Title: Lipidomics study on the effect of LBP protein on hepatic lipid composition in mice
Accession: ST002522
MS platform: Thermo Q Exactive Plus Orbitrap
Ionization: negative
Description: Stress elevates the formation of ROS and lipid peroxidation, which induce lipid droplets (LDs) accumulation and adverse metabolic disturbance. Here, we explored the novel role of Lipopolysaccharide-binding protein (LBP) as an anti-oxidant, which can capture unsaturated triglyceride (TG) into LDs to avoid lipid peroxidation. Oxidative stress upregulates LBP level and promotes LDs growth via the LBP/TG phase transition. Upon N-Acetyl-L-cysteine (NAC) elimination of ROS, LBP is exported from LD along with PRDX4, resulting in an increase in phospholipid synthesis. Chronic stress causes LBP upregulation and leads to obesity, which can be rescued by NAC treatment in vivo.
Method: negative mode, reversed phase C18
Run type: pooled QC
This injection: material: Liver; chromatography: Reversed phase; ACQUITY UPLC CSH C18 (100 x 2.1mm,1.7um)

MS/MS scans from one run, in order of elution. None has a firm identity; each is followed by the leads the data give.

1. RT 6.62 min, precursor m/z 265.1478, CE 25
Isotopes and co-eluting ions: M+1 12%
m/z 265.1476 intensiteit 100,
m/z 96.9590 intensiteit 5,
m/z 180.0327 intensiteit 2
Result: Composition C12H25O4S-; not identified further. A better scan would help confirm this.

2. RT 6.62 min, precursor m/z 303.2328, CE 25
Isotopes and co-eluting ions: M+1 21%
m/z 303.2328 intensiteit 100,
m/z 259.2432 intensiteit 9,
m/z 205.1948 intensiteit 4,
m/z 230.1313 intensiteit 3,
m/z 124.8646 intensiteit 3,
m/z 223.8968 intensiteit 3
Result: Composition C20H31O2-; not identified further. May be an in-source fragment.

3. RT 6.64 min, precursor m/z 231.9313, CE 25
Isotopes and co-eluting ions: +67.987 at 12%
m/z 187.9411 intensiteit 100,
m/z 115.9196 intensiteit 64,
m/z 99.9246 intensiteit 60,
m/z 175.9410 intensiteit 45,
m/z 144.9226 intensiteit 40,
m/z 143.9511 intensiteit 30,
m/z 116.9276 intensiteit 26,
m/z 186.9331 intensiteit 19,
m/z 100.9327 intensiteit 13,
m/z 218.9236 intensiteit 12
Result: Likely inorganic or metal-containing ion. Estimated probability 0.80.

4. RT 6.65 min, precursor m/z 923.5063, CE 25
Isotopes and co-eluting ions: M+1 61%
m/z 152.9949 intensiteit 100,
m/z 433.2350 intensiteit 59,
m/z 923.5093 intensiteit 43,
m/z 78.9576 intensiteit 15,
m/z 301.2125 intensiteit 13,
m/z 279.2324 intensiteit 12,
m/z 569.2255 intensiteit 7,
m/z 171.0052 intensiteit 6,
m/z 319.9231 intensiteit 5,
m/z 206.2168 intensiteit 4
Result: Ion formula probably C45H81O15P2-. This spectrum alone may not be enough to confirm it. Estimated probability 0.53.
Peak assignments: 152.9949: C3H6O5P- | 279.2324: C18H31O2- | 433.2350: C21H38O7P- | 923.5093: C45H81O15P2- precursor

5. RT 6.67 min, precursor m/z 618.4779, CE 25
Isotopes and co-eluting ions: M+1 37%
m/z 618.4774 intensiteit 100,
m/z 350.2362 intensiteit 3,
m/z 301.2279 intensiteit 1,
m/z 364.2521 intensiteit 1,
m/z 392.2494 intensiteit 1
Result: Ion formula probably C34H68NO6S-. Estimated probability 0.87.
Peak assignments: 350.2362: C17H36NO4S- | 364.2521: C18H38NO4S- | 618.4774: C34H68NO6S- precursor
Structure candidates for C34H69NO6S [M-H]-, most likely first: 42% Sulfobacin A, CC(C)CCCCCCCCCCCC(O)CC(=O)NC(CS(=O)(=O)O)C(O)CCCCCCCCCCCC(C)C | 10% CCCCCCCCCCCCCCCC(O)C(=O)NC(CS(=O)(=O)O)C(O)CCCCCCCCCCCCCC | 4% CCCCCCCCCCCCCCCC(O)C(CS(=O)(=O)O)NC(=O)C(O)CCCCCCCCCCCCCC | 3% CCCCCCCCCCCCCCCCCC(O)C(=O)NC(CS(=O)(=O)O)C(O)CCCCCCCCCCCC | 3% CCCCCCCCCCCCCCCCCC(O)C(CS(=O)(=O)O)NC(=O)C(O)CCCCCCCCCCCC | 38% other

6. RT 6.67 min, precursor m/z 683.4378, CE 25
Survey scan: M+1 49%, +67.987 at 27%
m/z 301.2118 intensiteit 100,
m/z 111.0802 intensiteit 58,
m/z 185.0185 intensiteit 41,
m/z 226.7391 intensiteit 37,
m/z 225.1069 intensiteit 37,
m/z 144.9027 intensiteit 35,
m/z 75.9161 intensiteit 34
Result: Ion formula probably C37H63O11-. A better scan would help confirm this. Some main peaks are unassigned, so the spectrum may be mixed.

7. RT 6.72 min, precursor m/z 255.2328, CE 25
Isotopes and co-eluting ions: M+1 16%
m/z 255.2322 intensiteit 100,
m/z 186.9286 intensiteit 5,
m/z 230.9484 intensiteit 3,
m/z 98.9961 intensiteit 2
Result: Ion formula probably C16H31O2-. May be an in-source fragment.

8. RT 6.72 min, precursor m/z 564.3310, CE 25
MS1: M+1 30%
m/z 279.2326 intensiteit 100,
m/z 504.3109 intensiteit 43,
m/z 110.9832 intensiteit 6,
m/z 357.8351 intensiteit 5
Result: A weak lead: LPC 18:2, C26H50NO7P, [M+HCOO]-. Estimated probability 0.58.
Peak assignments: 279.2326: C18H31O2-
